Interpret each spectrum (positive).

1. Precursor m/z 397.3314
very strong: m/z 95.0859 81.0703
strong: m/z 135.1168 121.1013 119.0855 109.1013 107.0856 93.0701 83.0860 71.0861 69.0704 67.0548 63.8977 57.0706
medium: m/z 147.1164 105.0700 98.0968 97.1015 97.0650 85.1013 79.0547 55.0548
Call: Small ions: 147.1164 C11H15+, 119.0855 C9H11+, 109.1013 C8H13+, 107.0856 C8H11+, 105.0700 C8H9+, 98.0968 C6H12N+, 97.1015 C7H13+, 97.0650 C6H9O+, 95.0859 C7H11+, 93.0701 C7H9+, 85.1013 C6H13+, 83.0860 C6H11+, 81.0703 C6H9+, 79.0547 C6H7+, 71.0861 C5H11+, 69.0704 C5H9+, 67.0548 C5H7+, 57.0706 C4H9+, 55.0548 C4H7+. No confident formula. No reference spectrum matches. RT 4.9 min.

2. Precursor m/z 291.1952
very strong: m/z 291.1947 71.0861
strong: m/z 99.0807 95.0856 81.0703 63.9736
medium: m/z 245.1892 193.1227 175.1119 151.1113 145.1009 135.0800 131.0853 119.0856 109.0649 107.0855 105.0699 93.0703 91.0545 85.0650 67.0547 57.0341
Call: Small ions: 145.1009 C11H13+, 131.0853 C10H11+, 119.0856 C9H11+, 109.0649 C7H9O+, 107.0855 C8H11+, 105.0699 C8H9+, 99.0807 C6H11O+, 95.0856 C7H11+, 93.0703 C7H9+, 91.0545 C7H7+, 85.0650 C5H9O+, 81.0703 C6H9+, 71.0861 C5H11+, 67.0547 C5H7+, 57.0341 C3H5O+. No confident formula. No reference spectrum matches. RT 4.9 min.

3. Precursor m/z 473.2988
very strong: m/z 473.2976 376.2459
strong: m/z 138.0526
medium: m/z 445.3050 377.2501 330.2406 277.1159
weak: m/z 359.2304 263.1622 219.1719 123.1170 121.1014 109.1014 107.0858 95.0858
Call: Small ions: 95.0858 C7H11+. No confident formula. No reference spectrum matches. RT 5.3 min.

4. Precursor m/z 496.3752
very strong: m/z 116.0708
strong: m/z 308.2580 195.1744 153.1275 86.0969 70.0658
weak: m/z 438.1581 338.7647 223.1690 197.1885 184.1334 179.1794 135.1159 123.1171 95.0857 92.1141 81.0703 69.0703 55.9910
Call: Small ions: 153.1275 C10H17O+, 116.0708 C5H10NO2+, 95.0857 C7H11+, 86.0969 C5H12N+, 81.0703 C6H9+, 70.0658 C4H8N+. No confident formula. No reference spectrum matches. RT 5.3 min.

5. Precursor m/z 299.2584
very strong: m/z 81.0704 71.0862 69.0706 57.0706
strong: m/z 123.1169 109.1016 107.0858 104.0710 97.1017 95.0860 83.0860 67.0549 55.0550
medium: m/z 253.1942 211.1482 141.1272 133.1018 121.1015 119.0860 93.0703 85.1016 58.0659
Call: Small ions: 123.1169 C9H15+, 109.1016 C8H13+, 97.1017 C7H13+, 95.0860 C7H11+, 93.0703 C7H9+, 85.1016 C6H13+, 83.0860 C6H11+, 81.0704 C6H9+, 71.0862 C5H11+, 69.0706 C5H9+, 67.0549 C5H7+, 58.0659 C3H8N+, 57.0706 C4H9+, 55.0550 C4H7+. No confident formula. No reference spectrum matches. RT 5.4 min.

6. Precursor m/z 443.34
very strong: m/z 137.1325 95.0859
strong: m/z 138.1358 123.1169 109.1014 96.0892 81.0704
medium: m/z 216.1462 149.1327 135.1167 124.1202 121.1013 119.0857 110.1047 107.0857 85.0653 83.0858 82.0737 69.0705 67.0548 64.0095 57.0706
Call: Small ions: 149.1327 C11H17+, 137.1325 C10H17+, 123.1169 C9H15+, 119.0857 C9H11+, 109.1014 C8H13+, 107.0857 C8H11+, 95.0859 C7H11+, 85.0653 C5H9O+, 83.0858 C6H11+, 81.0704 C6H9+, 69.0705 C5H9+, 67.0548 C5H7+, 57.0706 C4H9+. No confident formula. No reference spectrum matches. RT 5.2 min.

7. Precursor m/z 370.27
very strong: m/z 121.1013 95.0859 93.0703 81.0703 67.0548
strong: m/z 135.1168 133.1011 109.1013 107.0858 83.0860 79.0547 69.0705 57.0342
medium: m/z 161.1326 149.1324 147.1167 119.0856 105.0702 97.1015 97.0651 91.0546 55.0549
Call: Small ions: 161.1326 C12H17+, 149.1324 C11H17+, 147.1167 C11H15+, 133.1011 C10H13+, 119.0856 C9H11+, 109.1013 C8H13+, 107.0858 C8H11+, 105.0702 C8H9+, 97.1015 C7H13+, 97.0651 C6H9O+, 95.0859 C7H11+, 93.0703 C7H9+, 91.0546 C7H7+, 83.0860 C6H11+, 81.0703 C6H9+, 79.0547 C6H7+, 69.0705 C5H9+, 67.0548 C5H7+, 57.0342 C3H5O+, 55.0549 C4H7+. No confident formula. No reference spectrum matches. RT 5.2 min.

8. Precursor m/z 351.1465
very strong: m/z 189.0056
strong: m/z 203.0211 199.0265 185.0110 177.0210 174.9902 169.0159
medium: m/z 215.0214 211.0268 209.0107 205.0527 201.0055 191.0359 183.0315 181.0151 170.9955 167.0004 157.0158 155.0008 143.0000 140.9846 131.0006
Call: No confident formula. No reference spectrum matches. RT 5.3 min.

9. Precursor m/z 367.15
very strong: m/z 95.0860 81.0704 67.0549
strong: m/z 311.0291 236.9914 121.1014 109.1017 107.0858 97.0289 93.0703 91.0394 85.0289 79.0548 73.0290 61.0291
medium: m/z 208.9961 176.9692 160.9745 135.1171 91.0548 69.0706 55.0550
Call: Small ions: 109.1017 C8H13+, 107.0858 C8H11+, 97.0289 C5H5O2+, 95.0860 C7H11+, 93.0703 C7H9+, 91.0548 C7H7+, 91.0394 C3H7O3+, 85.0289 C4H5O2+, 81.0704 C6H9+, 79.0548 C6H7+, 73.0290 C3H5O2+, 69.0706 C5H9+, 67.0549 C5H7+, 61.0291 C2H5O2+, 55.0550 C4H7+. No confident formula. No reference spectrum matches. RT 5.2 min.

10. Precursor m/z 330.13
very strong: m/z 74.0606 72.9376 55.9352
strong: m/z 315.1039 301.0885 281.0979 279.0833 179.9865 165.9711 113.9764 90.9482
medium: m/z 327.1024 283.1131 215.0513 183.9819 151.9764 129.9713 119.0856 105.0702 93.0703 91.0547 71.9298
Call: Probably not a sample metabolite as such: iron adduct ion, FeC13H28N3OS+. RT 5.3 min.

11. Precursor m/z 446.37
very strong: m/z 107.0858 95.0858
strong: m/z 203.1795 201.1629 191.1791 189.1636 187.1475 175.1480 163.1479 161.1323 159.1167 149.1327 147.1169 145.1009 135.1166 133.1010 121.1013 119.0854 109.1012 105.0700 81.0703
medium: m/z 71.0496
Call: The ion is C29H49O3+. The selected precursor is its M+1 isotope peak. RT 5.1 min.

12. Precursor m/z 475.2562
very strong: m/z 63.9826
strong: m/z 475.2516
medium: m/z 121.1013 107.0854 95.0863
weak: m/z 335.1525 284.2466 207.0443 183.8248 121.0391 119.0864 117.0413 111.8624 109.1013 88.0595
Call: Small ions: 119.0864 C9H11+, 109.1013 C8H13+, 107.0854 C8H11+, 95.0863 C7H11+. No confident formula. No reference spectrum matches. RT 4.9 min.

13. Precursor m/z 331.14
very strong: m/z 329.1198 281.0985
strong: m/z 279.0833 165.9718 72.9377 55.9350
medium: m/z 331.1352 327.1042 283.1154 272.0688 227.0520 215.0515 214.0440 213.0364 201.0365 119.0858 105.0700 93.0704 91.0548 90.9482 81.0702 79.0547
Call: Small ions: 119.0858 C9H11+, 105.0700 C8H9+, 93.0704 C7H9+, 91.0548 C7H7+, 81.0702 C6H9+, 79.0547 C6H7+. No confident formula. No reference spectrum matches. RT 5.3 min.

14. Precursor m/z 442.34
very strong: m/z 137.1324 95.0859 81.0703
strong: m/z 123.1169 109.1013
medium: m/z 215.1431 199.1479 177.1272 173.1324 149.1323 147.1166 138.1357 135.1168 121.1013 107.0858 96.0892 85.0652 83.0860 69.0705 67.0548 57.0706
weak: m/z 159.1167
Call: C29H45O3+; most likely C29H44O3 as [M+H]+. No structure assigned. The selected precursor is its M+1 isotope peak. RT 5.2 min.

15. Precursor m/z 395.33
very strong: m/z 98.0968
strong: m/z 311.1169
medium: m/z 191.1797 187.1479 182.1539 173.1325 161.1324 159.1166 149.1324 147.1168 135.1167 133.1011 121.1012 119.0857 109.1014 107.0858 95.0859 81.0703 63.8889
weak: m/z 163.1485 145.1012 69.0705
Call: Small ions: 173.1325 C13H17+, 163.1485 C12H19+, 161.1324 C12H17+, 159.1166 C12H15+, 149.1324 C11H17+, 147.1168 C11H15+, 145.1012 C11H13+, 133.1011 C10H13+, 119.0857 C9H11+, 109.1014 C8H13+, 107.0858 C8H11+, 98.0968 C6H12N+, 95.0859 C7H11+, 81.0703 C6H9+, 69.0705 C5H9+. No confident formula. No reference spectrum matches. RT 5.2 min.

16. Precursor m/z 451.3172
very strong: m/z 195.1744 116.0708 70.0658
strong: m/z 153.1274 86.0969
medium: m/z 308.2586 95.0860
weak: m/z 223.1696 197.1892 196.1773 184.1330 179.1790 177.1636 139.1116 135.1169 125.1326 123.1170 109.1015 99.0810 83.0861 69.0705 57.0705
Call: Small ions: 125.1326 C9H17+, 116.0708 C5H10NO2+, 109.1015 C8H13+, 99.0810 C6H11O+, 95.0860 C7H11+, 86.0969 C5H12N+, 83.0861 C6H11+, 70.0658 C4H8N+, 69.0705 C5H9+. No confident formula. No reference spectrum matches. RT 5.3 min.

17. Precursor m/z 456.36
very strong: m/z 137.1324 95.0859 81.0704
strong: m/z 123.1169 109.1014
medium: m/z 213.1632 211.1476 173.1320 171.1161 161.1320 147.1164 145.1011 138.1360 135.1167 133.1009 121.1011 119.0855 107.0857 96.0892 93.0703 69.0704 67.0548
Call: Small ions: 145.1011 C11H13+, 137.1324 C10H17+, 133.1009 C10H13+, 123.1169 C9H15+, 119.0855 C9H11+, 109.1014 C8H13+, 107.0857 C8H11+, 95.0859 C7H11+, 93.0703 C7H9+, 81.0704 C6H9+, 69.0704 C5H9+, 67.0548 C5H7+. No confident formula. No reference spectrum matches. RT 5.2 min.

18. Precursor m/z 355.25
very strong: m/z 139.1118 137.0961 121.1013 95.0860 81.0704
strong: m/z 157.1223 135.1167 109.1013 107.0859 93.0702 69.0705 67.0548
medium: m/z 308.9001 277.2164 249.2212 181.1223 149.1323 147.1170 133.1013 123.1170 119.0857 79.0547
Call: Small ions: 149.1323 C11H17+, 147.1170 C11H15+, 139.1118 C9H15O+, 133.1013 C10H13+, 123.1170 C9H15+, 119.0857 C9H11+, 109.1013 C8H13+, 107.0859 C8H11+, 95.0860 C7H11+, 93.0702 C7H9+, 81.0704 C6H9+, 79.0547 C6H7+, 69.0705 C5H9+, 67.0548 C5H7+. No confident formula. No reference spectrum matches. RT 5.3 min.

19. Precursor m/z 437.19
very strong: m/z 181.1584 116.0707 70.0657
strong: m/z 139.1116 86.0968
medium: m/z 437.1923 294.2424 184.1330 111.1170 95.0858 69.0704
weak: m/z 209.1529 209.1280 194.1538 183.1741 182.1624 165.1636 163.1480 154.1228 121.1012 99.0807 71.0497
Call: Small ions: 165.1636 C12H21+, 163.1480 C12H19+, 116.0707 C5H10NO2+, 111.1170 C8H15+, 99.0807 C6H11O+, 95.0858 C7H11+, 86.0968 C5H12N+, 70.0657 C4H8N+, 69.0704 C5H9+. No confident formula. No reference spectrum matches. RT 4.9 min.

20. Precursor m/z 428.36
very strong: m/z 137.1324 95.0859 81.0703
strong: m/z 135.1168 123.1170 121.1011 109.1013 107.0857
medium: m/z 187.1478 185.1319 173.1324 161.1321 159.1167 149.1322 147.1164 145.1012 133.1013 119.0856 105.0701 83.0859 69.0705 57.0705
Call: Best ion formula, uncertain: C29H47O2+. The selected precursor is its M+1 isotope peak. RT 5.1 min.

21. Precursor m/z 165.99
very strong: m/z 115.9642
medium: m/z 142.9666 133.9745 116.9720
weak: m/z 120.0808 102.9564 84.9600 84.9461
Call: Reads as inorganic or metal-containing ion. RT 5.0 min.

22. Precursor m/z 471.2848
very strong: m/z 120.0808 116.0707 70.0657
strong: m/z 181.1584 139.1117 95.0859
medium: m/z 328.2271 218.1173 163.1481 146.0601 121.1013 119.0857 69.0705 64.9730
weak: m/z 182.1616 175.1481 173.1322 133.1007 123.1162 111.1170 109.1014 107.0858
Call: Small ions: 163.1481 C12H19+, 133.1007 C10H13+, 120.0808 C8H10N+, 119.0857 C9H11+, 116.0707 C5H10NO2+, 111.1170 C8H15+, 109.1014 C8H13+, 95.0859 C7H11+, 70.0657 C4H8N+, 69.0705 C5H9+. No confident formula. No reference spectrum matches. RT 5.0 min.

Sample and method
Sample origin: Euphorbiaceae
Mass spectrometer: Q-Exactive Plus
Preparation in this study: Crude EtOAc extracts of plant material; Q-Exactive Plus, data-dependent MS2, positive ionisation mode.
Setting: New Caledonia
Material: plant crude extract
Extract: ethyl acetate
Method: Q-Exactive Plus, ddMS2, positive mode
Study: New Caledonian Euphorbiaceae part1
